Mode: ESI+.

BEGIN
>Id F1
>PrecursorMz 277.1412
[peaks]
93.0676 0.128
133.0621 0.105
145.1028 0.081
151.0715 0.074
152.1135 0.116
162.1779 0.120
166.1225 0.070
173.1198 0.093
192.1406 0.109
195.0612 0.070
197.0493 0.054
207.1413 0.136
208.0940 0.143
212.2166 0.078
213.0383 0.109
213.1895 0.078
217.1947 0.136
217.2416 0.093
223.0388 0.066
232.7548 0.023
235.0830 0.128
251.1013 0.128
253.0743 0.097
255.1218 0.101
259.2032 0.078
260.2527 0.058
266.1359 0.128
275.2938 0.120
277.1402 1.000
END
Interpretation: Best ion formula, uncertain: C14H22NaO4+. This ion alone may not settle the call. Elutes at 4.9 min.

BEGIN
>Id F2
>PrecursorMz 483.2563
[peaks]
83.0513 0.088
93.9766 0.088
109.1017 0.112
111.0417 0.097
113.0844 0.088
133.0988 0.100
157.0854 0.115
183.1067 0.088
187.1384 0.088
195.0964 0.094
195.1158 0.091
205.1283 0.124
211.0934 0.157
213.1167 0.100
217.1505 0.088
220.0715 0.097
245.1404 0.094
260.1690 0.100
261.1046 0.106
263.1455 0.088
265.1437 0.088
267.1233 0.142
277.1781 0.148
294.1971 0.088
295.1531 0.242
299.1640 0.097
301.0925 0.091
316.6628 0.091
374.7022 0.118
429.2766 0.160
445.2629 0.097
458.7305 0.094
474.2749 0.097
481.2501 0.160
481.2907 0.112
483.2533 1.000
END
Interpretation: Ion formula C23H40NaO9+; adduct and structure open. This ion alone may not settle the call. Elutes at 5.1 min.

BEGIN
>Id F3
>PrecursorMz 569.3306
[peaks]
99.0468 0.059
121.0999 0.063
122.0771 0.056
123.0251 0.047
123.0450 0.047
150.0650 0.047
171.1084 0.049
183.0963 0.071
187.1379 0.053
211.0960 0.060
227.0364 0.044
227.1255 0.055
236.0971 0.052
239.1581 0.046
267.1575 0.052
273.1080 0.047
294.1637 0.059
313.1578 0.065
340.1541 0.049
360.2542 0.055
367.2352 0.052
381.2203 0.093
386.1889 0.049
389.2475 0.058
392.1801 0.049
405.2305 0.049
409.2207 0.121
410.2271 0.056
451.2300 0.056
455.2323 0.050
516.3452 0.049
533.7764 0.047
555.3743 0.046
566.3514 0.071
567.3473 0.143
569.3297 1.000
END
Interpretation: Best ion formula, uncertain: C28H50NaO10+. This ion alone may not settle the call. Elutes at 5.0 min.

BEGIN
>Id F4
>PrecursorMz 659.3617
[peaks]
111.0816 0.331 C7H11O+
125.0965 0.285 C8H13O+
133.0873 0.292 C6H13O3+
163.1100 0.392 C11H15O+
171.1078 0.523
193.0803 0.269
203.1121 0.277
217.0860 0.254 C13H13O3+
227.1290 1.000 C12H19O4+
249.1705 0.254 C12H25O5+
265.1457 0.331 C15H21O4+
266.1459 0.285
301.1617 0.315
336.2529 0.292
374.2399 0.254
384.1283 0.308
407.2125 0.331
415.2342 0.431 C21H35O8+
425.3083 0.354 C21H45O8+
430.3295 0.308
433.2594 0.323 C25H37O6+
453.2446 0.346 C24H37O8+
454.2413 0.315
455.2335 0.261
469.2308 0.254 C20H37O12+
471.2535 0.438 C24H39O9+
473.2829 0.261
606.3431 0.477
623.3471 0.677 C33H51O11+
624.3445 0.261
626.3047 0.269
641.3561 0.400 C33H53O12+
643.3596 0.584
657.3463 0.446
657.4133 0.292
659.3665 0.631 precursor
END
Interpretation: Best ion formula, uncertain: C33H55O13+. This scan alone may not settle the call. Elutes at 5.1 min.

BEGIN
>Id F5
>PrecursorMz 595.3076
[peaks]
109.0990 0.061
124.0878 0.059
155.1030 0.055 C7H16NaO2+
156.1066 0.063
167.1075 0.065 C10H15O2+
179.1034 0.075 C9H16NaO2+
185.1204 0.059
205.1205 0.057
209.0770 0.126 C9H14NaO4+
211.0873 0.063
223.0956 0.063
225.0366 0.065 C8H10NaO6+
239.1241 0.079 C11H20NaO4+
246.1189 0.059
247.0727 0.067
315.1737 0.059
329.1093 0.057 C11H21O11+
338.2069 0.071
343.0511 0.065
403.2170 0.059 C16H35O11+
407.2007 0.071 C20H32NaO7+
409.2174 0.089 C20H34NaO7+
410.2334 0.057
413.2156 0.061
414.1999 0.067
418.1854 0.075
419.2007 0.057 C21H32NaO7+
426.1932 0.063
435.2042 0.099 C21H32NaO8+
454.2518 0.065
487.2406 0.057
577.3255 0.063
591.3317 0.063
593.3317 0.158
593.3737 0.122
595.3098 1.000 precursor
END
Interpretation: Best ion formula, uncertain: C29H48NaO11+. This ion alone may not settle the call. Elutes at 5.0 min.

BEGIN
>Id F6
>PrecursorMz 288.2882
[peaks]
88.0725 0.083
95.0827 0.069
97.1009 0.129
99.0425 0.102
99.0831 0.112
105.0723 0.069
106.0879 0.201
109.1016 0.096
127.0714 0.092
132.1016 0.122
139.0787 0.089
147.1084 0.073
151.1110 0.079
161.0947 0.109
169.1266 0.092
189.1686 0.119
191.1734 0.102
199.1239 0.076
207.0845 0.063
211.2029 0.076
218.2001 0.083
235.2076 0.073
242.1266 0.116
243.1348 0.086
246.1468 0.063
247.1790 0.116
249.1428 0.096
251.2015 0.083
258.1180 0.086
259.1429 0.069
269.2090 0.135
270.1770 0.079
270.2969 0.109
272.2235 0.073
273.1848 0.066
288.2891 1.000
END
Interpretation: Best ion formula, uncertain: C17H38NO2+. This scan alone may not settle the call. Elutes at 4.7 min.

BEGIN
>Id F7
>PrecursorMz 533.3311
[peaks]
87.0475 0.163
97.0989 0.158
109.1030 0.158 C8H13+
125.0946 0.320 C8H13O+
160.0775 0.167
175.0987 0.246
182.9912 0.158
189.1118 0.241 C9H17O4+
190.1214 0.163
195.1033 0.163 C11H15O3+
203.1286 0.158 C10H19O4+
213.1105 0.271 C11H17O4+
217.1471 0.232
228.1299 0.177
229.0262 0.153
231.1244 0.177 C11H19O5+
245.1363 0.256 C12H21O5+
246.1389 0.167
259.0786 0.163 C11H15O7+
277.1849 0.167
345.2171 0.217
355.2094 0.404 C19H31O6+
359.2379 0.389
369.2368 0.163
373.2220 1.000 C19H33O7+
385.6997 0.172
387.2364 0.335 C20H35O7+
388.2448 0.212
389.2438 0.158
401.2075 0.158
407.2494 0.276
497.3076 0.291 C27H45O8+
500.6994 0.207
515.3198 0.823 C27H47O9+
531.3056 0.365
531.3604 0.182
END
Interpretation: C27H49O10+; most likely C27H48O10 as [M+H]+. No structure assigned. This scan alone may not settle the call. Elutes at 4.8 min.

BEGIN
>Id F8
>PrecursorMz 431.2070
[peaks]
79.0446 0.044
99.0406 0.072
111.0440 0.053 C6H7O2+
119.1115 0.041
129.0248 0.047
129.0558 0.093 C6H9O3+
133.0645 1.000 C9H9O+
134.0653 0.157
143.1043 0.041
147.0628 0.045
151.0764 0.053 C9H11O2+
179.1082 0.049 C11H15O2+
181.1207 0.039
193.1606 0.047 C13H21O+
223.1280 0.033
227.0929 0.037
231.1003 0.059 C14H15O3+
243.1000 0.047 C15H15O3+
245.1474 0.033
261.1090 0.063
271.1364 0.037
279.1198 0.082 C15H19O5+
285.1915 0.034
297.1333 0.929 C15H21O6+
297.1768 0.059
298.1340 0.230
322.6874 0.040
339.1346 0.039
347.1640 0.044 C23H23O3+
367.2178 0.036
385.2299 0.056
411.2057 0.039
415.2311 0.055
429.2464 0.058
429.2941 0.070
431.2122 0.050
END
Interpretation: C24H31O7+; most likely C24H30O7 as [M+H]+. No structure assigned. This scan alone may not settle the call. Elutes at 4.9 min.

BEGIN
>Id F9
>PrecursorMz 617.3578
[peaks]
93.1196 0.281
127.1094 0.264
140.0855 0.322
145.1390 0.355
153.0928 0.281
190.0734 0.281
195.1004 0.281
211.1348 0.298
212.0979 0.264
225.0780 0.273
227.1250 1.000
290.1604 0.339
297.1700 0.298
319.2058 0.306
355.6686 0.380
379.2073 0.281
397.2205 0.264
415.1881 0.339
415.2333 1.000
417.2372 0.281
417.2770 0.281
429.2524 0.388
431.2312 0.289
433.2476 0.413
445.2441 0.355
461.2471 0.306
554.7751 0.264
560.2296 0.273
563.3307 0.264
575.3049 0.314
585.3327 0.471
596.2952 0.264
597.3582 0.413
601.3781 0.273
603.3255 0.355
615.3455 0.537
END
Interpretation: Precursor loses CH4O to 585.3327, 3 H2O to 563.3307. Elutes at 5.2 min.

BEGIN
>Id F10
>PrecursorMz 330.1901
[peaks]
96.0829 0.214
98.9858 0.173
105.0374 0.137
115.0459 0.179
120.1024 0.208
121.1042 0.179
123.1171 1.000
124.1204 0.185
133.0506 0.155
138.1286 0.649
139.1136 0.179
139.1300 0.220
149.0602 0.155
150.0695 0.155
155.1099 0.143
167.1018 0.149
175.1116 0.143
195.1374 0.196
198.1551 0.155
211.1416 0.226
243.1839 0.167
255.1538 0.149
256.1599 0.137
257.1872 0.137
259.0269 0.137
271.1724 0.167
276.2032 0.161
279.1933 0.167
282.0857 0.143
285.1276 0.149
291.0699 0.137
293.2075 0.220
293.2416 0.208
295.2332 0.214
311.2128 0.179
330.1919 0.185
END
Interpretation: By mass alone: 139.1136 C9H15O+, 138.1286 C9H16N+, 120.1024 C5H14NO2+. Elutes at 4.9 min.

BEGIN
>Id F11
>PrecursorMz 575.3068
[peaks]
111.0782 0.111
125.0952 0.151 C8H13O+
157.0871 0.190 C8H13O3+
171.1001 0.183 C9H15O3+
175.0968 0.139 C8H15O4+
189.1115 0.216 C9H17O4+
199.0967 0.216 C10H15O4+
213.1138 0.449 C11H17O4+
214.1123 0.147
227.1275 1.000 C12H19O4+
228.1336 0.168
231.1245 0.185 C11H19O5+
267.1573 0.111 C15H23O4+
277.1575 0.135 C20H21O+
309.1643 0.111 C24H21+
361.2000 0.120
369.1586 0.171 C18H25O8+
369.1910 0.178 C19H29O7+
383.2072 0.293 C20H31O7+
384.2115 0.168
387.1988 0.618 C19H31O8+
388.2075 0.123
389.2072 0.108
401.2161 0.539 C20H33O8+
415.2335 0.154 C21H35O8+
503.3107 0.125
521.2705 0.233 C28H41O9+
539.2851 0.457 C28H43O10+
540.2857 0.252
555.3214 0.127
557.2292 0.120
557.2949 0.440 C28H45O11+
558.2944 0.139
559.3048 0.127
573.3123 0.147
575.3130 0.111 precursor
END
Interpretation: Best ion formula, uncertain: C28H47O12+. Elutes at 4.9 min.

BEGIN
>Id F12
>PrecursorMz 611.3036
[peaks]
143.1069 0.012 C8H15O2+
153.0929 0.011 C9H13O2+
165.0873 0.012 C8H14NaO2+
189.1180 0.013
211.0624 0.011 C10H11O5+
211.0948 0.054
213.1101 0.033
227.1040 0.015 C13H16NaO2+
227.1266 0.020
229.1566 0.012
259.2100 0.012
261.0592 0.012
265.1483 0.013
265.1820 0.019 C16H25O3+
291.1858 0.016
339.1739 0.012
359.2455 0.012 C19H35O6+
401.2185 0.027
402.2242 0.012
423.1981 0.122
424.2059 0.034
425.2168 0.017
437.2158 0.072
438.2183 0.026
439.1693 0.013
451.2213 0.013 C20H35O11+
499.2120 0.014
499.2921 0.014
559.3580 0.012
571.3058 0.017
591.3472 0.014
593.3939 0.018
593.4683 0.012
609.2833 0.028
609.3372 0.023
611.3043 1.000 precursor
END
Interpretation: Best ion formula, uncertain: C29H48NaO12+. Elutes at 5.0 min.

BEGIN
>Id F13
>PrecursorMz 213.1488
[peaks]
83.0731 0.099
105.0536 0.121 C4H9O3+
109.1003 0.190 C8H13+
111.0732 0.082
111.1068 0.078
121.0668 0.103
123.1198 0.078
135.1121 0.099
139.0572 0.103
139.0736 0.129 C8H11O2+
149.1342 0.293 C11H17+
151.1179 0.065
151.1488 0.069 C11H19+
153.0852 0.078
167.1319 0.319
167.1393 0.220
168.1124 0.151
169.1210 0.138 C10H17O2+
173.0123 0.091
177.1268 0.108 C12H17O+
186.1346 0.091
193.0360 0.056
194.1166 0.116
195.0959 0.099
195.1391 1.000 C12H19O2+
196.1429 0.185
END
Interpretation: C12H21O3+; most likely C12H20O3 as [M+H]+. No structure assigned. Elutes at 4.9 min.
Ranked candidates for C12H20O3 [M+H]+: Dihydrojasmonic Acid, CCCCCC1C(=O)CCC1CC(=O)O, p=0.10 | Alkyldihydropyrone C, CCC(C)CCC1CC(O)=C(C)C(=O)O1, p=0.08 | 5-heptylidene-4-hydroxyoxan-2-one, CCCCCCC=C1COC(=O)CC1O, p=0.07 | not listed, p=0.75

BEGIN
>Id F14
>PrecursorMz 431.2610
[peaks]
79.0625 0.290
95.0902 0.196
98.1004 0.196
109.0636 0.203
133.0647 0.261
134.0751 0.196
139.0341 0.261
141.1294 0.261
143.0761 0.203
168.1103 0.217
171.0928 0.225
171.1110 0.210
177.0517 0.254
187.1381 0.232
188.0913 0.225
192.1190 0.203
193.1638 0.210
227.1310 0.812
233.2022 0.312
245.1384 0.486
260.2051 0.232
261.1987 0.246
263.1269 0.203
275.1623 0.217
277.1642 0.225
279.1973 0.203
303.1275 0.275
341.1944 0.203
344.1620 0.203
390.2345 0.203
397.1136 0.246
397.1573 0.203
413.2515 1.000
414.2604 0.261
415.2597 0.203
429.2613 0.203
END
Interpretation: Precursor loses H2O to 413.2515. Elutes at 4.7 min.

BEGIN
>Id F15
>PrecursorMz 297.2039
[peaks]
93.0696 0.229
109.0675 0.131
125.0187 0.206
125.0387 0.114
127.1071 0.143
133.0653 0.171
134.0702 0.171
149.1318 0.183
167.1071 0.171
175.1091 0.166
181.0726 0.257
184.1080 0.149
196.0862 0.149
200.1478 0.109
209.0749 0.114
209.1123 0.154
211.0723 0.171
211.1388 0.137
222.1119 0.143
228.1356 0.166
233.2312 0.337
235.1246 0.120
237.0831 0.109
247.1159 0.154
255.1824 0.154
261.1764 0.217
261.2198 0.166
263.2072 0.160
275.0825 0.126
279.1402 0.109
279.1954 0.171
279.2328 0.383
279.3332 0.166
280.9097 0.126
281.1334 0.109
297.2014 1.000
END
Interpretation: Best ion formula, uncertain: C15H30NaO4+. This ion alone may not settle the call. Some main peaks are unassigned, so the spectrum may be mixed. Elutes at 4.9 min.

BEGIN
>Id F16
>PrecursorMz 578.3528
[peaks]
125.0940 0.494
127.0757 0.461 C7H11O2+
143.1064 0.415 C8H15O2+
171.1017 0.382 C9H15O3+
213.1100 0.573 C11H17O4+
227.1300 0.562
227.1757 0.393
231.1217 0.438 C11H19O5+
245.1403 0.584 C12H21O5+
252.2103 0.427
265.1327 0.674
272.1869 0.415 C14H26NO4+
300.1365 0.438 C21H18NO+
305.1739 0.472 C18H25O4+
355.2256 0.843
356.2150 0.685
365.2225 0.528
373.2190 0.921 C19H33O7+
387.2382 0.517 C20H35O7+
388.2340 0.393 C19H34NO7+
391.2495 0.427
401.2181 0.696 C20H33O8+
415.2372 0.629 C21H35O8+
431.2848 0.415
433.2497 0.494
525.3006 0.505 C28H45O9+
527.3354 0.461
543.2673 0.539
543.3204 1.000 C28H47O10+
544.3146 0.404 C27H46NO10+
559.3535 0.415
561.3253 0.696 C28H49O11+
562.3371 0.775
575.3143 0.977
576.3172 0.562
578.3506 0.517 precursor
END
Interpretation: Ion formula C28H52NO11+; adduct and structure open. This scan alone may not settle the call. Elutes at 4.9 min.

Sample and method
Instrument: maXis
Method: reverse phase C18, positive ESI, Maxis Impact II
Run type: blank
Dataset: Lululemon clothes study
